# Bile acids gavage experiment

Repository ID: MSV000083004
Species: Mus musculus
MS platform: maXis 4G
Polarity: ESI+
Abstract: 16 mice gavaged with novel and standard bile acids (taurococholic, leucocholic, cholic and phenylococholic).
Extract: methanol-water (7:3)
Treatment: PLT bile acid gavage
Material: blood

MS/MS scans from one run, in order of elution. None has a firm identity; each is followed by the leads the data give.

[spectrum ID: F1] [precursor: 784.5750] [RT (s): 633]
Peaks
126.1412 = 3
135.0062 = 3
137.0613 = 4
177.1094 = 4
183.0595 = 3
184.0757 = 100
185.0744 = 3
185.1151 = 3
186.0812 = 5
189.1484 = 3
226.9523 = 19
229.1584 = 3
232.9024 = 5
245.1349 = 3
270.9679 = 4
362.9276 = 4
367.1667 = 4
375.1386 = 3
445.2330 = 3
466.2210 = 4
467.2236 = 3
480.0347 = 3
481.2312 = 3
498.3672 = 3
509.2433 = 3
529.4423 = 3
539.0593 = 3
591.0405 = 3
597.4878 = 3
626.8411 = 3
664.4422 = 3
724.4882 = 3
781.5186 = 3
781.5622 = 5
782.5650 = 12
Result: Tentative composition C44H83NO8P+.

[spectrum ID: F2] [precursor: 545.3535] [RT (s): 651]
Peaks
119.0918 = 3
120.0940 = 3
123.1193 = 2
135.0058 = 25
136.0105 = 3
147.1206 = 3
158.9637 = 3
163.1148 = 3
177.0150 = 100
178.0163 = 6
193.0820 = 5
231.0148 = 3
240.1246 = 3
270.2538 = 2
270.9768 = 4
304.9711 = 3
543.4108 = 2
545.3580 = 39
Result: Tentative composition C34H50NaO4+. Class: Steroids and steroid derivatives.
Annotated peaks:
135.0058 = C5H4NaO3+
177.0150 = C7H6NaO4+
545.3580 = C34H50NaO4+ precursor

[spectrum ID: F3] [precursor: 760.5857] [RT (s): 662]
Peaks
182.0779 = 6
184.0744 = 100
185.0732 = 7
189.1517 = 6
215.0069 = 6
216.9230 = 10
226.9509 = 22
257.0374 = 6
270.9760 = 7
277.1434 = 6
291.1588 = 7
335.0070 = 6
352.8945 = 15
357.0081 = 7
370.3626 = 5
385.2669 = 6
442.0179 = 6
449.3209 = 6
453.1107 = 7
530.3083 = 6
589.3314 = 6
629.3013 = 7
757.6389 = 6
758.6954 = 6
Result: A weak lead: PC 34:1, C42H82NO8P, [M+H]+. This scan alone may not settle the call.
Annotated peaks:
277.1434 = C16H21O4+
291.1588 = C17H23O4+

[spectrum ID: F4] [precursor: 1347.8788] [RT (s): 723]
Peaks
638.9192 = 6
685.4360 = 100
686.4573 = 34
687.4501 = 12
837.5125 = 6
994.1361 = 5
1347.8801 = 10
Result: Tentative composition C84H126NaO8P2+. This ion alone may not settle the call. Some main peaks are unassigned, so the spectrum may be mixed.

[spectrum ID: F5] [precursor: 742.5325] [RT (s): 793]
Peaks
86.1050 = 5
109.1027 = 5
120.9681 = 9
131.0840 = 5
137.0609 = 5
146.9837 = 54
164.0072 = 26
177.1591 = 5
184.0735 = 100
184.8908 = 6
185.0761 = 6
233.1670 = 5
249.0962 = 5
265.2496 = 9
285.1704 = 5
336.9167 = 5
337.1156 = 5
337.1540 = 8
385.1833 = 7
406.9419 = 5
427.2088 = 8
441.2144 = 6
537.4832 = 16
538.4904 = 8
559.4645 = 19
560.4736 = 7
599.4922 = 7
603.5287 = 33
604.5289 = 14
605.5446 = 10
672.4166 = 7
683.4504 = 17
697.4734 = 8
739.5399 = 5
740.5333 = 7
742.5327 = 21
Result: C41H77NO8P+; most likely C41H76NO8P as [M+H]+. No structure assigned. Class: Glycerophospholipids.
Annotated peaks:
120.9681 = C2H2O4P+
137.0609 = C8H9O2+
146.9837 = C4H4O4P+
285.1704 = C15H25O5+
604.5289 = C38H70NO4+
742.5327 = C41H77NO8P+ precursor
